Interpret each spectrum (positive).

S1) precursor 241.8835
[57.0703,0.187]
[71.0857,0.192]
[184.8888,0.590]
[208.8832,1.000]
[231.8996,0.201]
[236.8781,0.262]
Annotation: Likely inorganic or metal-containing ion. RT 356 s.

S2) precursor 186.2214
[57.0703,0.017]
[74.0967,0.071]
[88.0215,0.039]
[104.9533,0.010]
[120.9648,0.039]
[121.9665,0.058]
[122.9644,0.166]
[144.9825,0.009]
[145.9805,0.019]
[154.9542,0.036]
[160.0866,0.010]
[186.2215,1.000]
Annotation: Best ion formula, uncertain: C12H28N+. RT 355 s.

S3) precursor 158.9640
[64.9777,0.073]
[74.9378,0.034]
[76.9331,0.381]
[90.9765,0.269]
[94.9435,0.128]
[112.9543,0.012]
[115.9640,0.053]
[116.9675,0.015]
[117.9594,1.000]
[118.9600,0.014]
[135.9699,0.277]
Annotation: Likely inorganic or metal-containing ion. RT 355 s.

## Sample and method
Instrument: Q Exactive
Study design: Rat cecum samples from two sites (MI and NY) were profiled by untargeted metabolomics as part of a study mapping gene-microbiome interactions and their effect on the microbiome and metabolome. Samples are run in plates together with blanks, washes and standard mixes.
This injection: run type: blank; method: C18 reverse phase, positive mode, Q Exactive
Dataset: CMI - SEED - Cecum Metabolomics
Tags: rat, cecum, SEED, CMI
